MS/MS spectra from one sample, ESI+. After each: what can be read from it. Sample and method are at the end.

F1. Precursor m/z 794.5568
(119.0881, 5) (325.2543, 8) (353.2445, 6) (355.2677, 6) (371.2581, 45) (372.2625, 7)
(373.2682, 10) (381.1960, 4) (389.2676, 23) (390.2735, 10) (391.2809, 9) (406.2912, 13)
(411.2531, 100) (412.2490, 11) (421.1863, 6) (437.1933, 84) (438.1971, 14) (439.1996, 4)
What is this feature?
[2M+NH4]+ of C24H36O4; best candidate, uncertain: 3,12-Diketocholanic acid, CC(CCC(=O)O)C1CCC2C3CCC4CC(=O)CCC4(C)C3CC(=O)C12C. Another ion of the same compound would help confirm this. Observed at 5.9 min.
Peak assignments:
- 371.2581 = C24H35O3+
- 411.2531 = C26H35O4+
- 412.2490 = C25H34NO4+
- 421.1863 = C22H29O8+

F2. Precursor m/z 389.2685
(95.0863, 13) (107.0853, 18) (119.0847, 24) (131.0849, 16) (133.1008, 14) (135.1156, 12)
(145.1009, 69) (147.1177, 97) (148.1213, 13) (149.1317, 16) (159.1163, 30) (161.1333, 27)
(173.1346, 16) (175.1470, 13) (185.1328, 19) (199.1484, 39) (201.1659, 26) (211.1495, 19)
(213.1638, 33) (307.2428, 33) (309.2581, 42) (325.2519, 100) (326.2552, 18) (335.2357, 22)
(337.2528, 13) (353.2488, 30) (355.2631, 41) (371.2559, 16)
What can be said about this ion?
The ion is C24H37O4+. Observed at 6.0 min.
Peak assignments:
- 95.0863 = C7H11+
- 107.0853 = C8H11+
- 119.0847 = C9H11+
- 131.0849 = C10H11+
- 133.1008 = C10H13+
- 145.1009 = C11H13+
- 147.1177 = C11H15+
- 149.1317 = C11H17+
- 159.1163 = C12H15+
- 161.1333 = C12H17+
- 185.1328 = C14H17+
- 199.1484 = C15H19+
- 213.1638 = C16H21+
- 307.2428 = C23H31+ (CH6O4 lost)
- 309.2581 = C23H33+ (CH4O4 lost)
- 353.2488 = C24H33O2+ (2 H2O lost)

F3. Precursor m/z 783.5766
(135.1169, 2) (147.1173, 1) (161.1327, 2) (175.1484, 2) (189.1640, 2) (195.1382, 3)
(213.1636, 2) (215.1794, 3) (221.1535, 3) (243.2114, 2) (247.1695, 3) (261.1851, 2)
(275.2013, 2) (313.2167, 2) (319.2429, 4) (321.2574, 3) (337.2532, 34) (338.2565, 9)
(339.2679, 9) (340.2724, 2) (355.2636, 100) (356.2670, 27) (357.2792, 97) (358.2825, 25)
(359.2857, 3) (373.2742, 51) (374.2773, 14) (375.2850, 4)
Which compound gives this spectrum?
[M+H]+ of C48H78O8; a weak lead is CC(CCC(=O)O)C1CCC2C3C(O)CC4CC(OC(=O)CCC(C)C5CCC6C7C(O)CC8CC(O)CCC8(C)C7CC(O)C56C)CCC4(C)C3CCC12C or something close to it. Observed at 6.2 min.
Peak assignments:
- 319.2429 = C24H31+
- 337.2532 = C24H33O+
- 339.2679 = C24H35O+
- 355.2636 = C24H35O2+
- 357.2792 = C24H37O2+
- 373.2742 = C24H37O3+
Ranked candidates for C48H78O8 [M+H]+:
- 0.38 CC(CCC(=O)O)C1CCC2C3C(O)CC4CC(OC(=O)CCC(C)C5CCC6C7C(O)CC8CC(O)CCC8(C)C7CC(O)C56C)CCC4(C)C3CCC12C
- 0.10 CC(CCC(=O)OC1CCC2(C)C(C1)CC(O)C1C2CC(O)C2(C)C(C(C)CCC(=O)O)CCC12)C1CCC2C3CCC4CC(O)CCC4(C)C3CC(O)C12C
- 0.07 CC(CCC(=O)OC1CCC2(C)C(C1)CC(O)C1C2CC(O)C2(C)C(C(C)CCC(=O)O)CCC12)C1CCC2C3C(O)CC4CC(O)CCC4(C)C3CCC12C
- 0.45 something else

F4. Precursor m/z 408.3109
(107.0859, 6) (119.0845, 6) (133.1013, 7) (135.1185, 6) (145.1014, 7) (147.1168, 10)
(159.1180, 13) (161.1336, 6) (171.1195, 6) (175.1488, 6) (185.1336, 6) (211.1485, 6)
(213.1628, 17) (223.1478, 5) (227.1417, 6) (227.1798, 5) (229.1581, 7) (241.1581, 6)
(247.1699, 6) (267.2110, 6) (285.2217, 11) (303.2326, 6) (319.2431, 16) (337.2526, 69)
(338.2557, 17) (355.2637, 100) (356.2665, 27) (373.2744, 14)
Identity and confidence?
[M+NH4]+ of C24H38O4; a weak lead is 7alpha-hydroxy-3-oxo-5beta-cholan-24-oate, CC(CCC(=O)O)C1CCC2C3C(O)CC4CC(=O)CCC4(C)C3CCC12C or something close to it. Observed at 6.2 min.
Peak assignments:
- 107.0859 = C8H11+
- 133.1013 = C10H13+
- 145.1014 = C11H13+
- 147.1168 = C11H15+
- 159.1180 = C12H15+
- 161.1336 = C12H17+
- 175.1488 = C13H19+
- 185.1336 = C14H17+
- 211.1485 = C16H19+
- 223.1478 = C17H19+
- 247.1699 = C16H23O2+
- 303.2326 = C20H31O2+
- 319.2431 = C24H31+ (H11NO4 lost)
- 337.2526 = C24H33O+ (H9NO3 lost)
- 355.2637 = C24H35O2+ (2 H2O + NH3 lost)
- 373.2744 = C24H37O3+ (H2O + NH3 lost)
Ranked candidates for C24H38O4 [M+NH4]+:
- 0.41 7alpha-hydroxy-3-oxo-5beta-cholan-24-oate, CC(CCC(=O)O)C1CCC2C3C(O)CC4CC(=O)CCC4(C)C3CCC12C
- 0.24 12alpha-hydroxy-3-oxo-5beta-cholan-24-oate, CC(CCC(=O)O)C1CCC2C3CCC4CC(=O)CCC4(C)C3CC(O)C12C
- 0.06 3beta-Hydroxy-11-oxo-5beta-cholan-24-oic Acid, CC(CCC(=O)O)C1CCC2C3CCC4CC(O)CCC4(C)C3C(=O)CC12C
- 0.05 CC(CCC(=O)O)C1CCC2C3CC(=O)C4CC(O)CCC4(C)C3CCC12C
- 0.24 something else

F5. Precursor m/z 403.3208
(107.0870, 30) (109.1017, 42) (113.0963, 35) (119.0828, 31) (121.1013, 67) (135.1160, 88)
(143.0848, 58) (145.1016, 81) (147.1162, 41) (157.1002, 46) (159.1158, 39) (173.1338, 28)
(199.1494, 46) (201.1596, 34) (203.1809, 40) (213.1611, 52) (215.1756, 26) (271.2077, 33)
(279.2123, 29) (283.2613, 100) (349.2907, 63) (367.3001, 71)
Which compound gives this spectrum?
The ion is C26H43O3+. Likely class: Steroids and steroid derivatives. Observed at 6.9 min.
Peak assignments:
- 109.1017 = C8H13+
- 113.0963 = C7H13O+
- 121.1013 = C9H13+
- 135.1160 = C10H15+
- 143.0848 = C11H11+
- 145.1016 = C11H13+
- 147.1162 = C11H15+
- 349.2907 = C26H37+ (3 H2O lost)
- 367.3001 = C26H39O+ (2 H2O lost)
Ranked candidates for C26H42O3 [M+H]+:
- 0.08 C=C1C(O)CC(=CC=C2CCCC3(C)C2CCC3C(C)CCCC(C)O)CC1O
- 0.07 CC(CCCC(C)(C)O)C1CCC2C(C=CC3=CC(O)CC(O)C3)=CCCC21C
- 0.85 something else

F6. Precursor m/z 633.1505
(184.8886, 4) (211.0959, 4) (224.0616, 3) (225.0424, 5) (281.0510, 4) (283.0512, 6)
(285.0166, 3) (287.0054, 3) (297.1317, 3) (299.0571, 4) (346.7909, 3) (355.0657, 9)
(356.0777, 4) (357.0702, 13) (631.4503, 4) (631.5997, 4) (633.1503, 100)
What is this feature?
Likely siloxane background ion. This scan alone may not settle the call. Observed at 9.1 min.

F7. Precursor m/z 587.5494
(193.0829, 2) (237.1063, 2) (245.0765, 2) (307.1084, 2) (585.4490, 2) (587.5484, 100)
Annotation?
The ion is C36H72N2NaO2+. Another ion of the same compound would help confirm this. Observed at 10.0 min.

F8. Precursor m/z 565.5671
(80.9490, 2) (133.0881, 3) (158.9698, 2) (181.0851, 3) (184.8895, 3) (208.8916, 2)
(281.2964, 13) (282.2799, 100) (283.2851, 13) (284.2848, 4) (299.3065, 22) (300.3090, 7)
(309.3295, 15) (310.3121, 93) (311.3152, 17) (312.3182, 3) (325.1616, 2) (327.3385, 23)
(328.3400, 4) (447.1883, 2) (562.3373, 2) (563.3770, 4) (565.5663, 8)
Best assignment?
[M+H]+ of C36H72N2O2; probably N-[2-(hexadecanoylamino)ethyl]octadecanamide, CCCCCCCCCCCCCCCCCC(=O)NCCNC(=O)CCCCCCCCCCCCCCC or a near isomer. Observed at 10.0 min.
Peak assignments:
- 281.2964 = C18H37N2+
- 282.2799 = C18H36NO+
- 299.3065 = C18H39N2O+
- 327.3385 = C20H43N2O+
- 565.5663 = C36H73N2O2+ (precursor)
Ranked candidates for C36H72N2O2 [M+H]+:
- 0.73 N-[2-(hexadecanoylamino)ethyl]octadecanamide, CCCCCCCCCCCCCCCCCC(=O)NCCNC(=O)CCCCCCCCCCCCCCC
- 0.27 something else

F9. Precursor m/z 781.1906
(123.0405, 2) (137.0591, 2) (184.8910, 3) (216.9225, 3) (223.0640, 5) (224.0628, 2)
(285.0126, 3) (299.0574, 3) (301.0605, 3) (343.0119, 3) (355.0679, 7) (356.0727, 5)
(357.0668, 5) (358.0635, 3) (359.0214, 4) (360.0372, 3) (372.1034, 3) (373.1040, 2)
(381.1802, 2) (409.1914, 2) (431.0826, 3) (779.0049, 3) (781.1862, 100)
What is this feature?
Likely siloxane background ion. This scan alone may not settle the call. Observed at 10.1 min.

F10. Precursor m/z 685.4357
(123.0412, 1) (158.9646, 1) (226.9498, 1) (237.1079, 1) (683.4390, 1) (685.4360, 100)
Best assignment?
The ion is C42H63NaO4P+. Another ion of the same compound would help confirm this. Observed at 11.3 min.

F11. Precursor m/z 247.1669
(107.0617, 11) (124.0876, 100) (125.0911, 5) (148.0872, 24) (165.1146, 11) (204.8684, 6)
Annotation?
Ion formula probably C12H19N6+. Observed at 11.5 min.
Peak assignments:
- 124.0876 = C6H10N3+
- 148.0872 = C8H10N3+ (C4H9N3 lost)
- 165.1146 = C8H13N4+ (C4H6N2 lost)

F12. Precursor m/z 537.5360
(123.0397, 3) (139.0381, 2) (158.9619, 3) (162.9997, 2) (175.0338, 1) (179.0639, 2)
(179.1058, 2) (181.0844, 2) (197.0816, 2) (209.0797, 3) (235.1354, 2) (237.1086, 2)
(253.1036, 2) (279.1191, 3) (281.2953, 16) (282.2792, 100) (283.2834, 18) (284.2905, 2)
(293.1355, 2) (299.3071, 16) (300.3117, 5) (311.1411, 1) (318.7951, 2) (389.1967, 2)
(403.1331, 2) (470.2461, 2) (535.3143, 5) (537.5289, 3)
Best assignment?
Ion formula probably C34H69N2O2+. The call may need more than this one scan. Observed at 11.6 min.
Peak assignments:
- 281.2953 = C18H37N2+
- 282.2792 = C18H36NO+
- 299.3071 = C18H39N2O+
Ranked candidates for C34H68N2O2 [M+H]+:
- 0.48 N-[2-(hexadecanoylamino)ethyl]hexadecanamide, CCCCCCCCCCCCCCCC(=O)NCCNC(=O)CCCCCCCCCCCCCCC
- 0.52 something else

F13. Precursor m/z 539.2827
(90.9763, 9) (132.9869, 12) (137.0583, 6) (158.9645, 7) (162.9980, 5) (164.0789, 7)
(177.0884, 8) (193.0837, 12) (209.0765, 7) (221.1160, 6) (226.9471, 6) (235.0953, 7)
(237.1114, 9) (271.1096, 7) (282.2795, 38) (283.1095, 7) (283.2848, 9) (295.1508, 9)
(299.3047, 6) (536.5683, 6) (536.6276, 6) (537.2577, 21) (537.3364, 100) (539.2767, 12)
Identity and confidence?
Ion formula probably C26H44NaO10+. The call may need more than this one scan. Much of the strong signal is not assigned to this ion. Observed at 11.7 min.

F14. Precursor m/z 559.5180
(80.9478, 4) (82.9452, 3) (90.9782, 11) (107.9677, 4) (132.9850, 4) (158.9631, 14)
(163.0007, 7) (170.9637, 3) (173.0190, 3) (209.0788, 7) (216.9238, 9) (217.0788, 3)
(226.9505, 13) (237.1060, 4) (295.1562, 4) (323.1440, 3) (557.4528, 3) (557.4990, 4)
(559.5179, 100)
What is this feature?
Likely inorganic or metal-containing ion. This scan alone may not settle the call. Observed at 11.8 min.

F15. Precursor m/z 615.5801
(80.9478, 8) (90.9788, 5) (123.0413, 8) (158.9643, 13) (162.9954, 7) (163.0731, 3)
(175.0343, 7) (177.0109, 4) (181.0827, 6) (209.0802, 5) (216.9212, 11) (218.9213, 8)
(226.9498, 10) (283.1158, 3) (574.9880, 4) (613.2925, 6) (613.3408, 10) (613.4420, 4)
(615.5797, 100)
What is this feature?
Likely inorganic or metal-containing ion. Observed at 12.0 min.

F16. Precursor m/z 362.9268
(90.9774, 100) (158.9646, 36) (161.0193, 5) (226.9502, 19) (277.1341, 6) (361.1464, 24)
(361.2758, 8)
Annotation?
Likely inorganic or metal-containing ion. Observed at 12.1 min.

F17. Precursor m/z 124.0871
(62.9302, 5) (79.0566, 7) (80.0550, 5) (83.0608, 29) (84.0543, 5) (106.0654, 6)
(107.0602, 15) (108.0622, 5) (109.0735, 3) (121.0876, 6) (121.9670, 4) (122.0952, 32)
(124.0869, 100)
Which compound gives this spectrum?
The ion is C6H10N3+. Observed at 12.1 min.

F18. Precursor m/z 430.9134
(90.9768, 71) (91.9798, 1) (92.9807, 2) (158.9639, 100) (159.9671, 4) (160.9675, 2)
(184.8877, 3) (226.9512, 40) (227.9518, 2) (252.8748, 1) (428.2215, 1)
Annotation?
Reads as salt cluster ion (C6H6O12Na7+). Observed at 12.1 min.

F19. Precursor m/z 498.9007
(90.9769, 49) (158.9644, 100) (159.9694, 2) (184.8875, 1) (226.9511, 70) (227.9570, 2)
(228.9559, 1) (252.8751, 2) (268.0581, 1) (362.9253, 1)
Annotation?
Reads as salt cluster ion (C7H3O10F6Na6+). Observed at 12.2 min.

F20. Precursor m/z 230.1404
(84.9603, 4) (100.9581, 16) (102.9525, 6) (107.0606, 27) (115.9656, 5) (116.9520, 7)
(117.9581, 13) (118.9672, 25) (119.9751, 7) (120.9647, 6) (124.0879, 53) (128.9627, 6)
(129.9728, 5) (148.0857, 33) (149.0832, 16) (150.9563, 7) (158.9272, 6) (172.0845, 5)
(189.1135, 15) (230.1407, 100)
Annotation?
Ion formula probably C12H16N5+. The call may need more than this one scan. Observed at 12.2 min.

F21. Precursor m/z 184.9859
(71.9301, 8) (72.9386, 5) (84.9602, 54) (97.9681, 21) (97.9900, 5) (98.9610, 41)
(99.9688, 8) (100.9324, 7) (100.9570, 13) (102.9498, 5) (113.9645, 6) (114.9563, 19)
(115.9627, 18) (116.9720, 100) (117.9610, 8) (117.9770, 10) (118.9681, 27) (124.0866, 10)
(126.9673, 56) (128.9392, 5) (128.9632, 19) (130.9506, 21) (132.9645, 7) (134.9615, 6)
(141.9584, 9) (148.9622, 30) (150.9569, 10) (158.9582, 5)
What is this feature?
Likely inorganic or metal-containing ion. Observed at 12.3 min.

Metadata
Sample origin: Acinonyx jubatus
Acquired on: maXis
Preparation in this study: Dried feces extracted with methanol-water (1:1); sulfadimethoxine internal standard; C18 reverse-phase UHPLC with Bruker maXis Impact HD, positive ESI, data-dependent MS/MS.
Run details: material: feces; time: DAY 1; treatment: diet change to new meat diet; method: C18 positive ESI maXis; health: healthy
Title: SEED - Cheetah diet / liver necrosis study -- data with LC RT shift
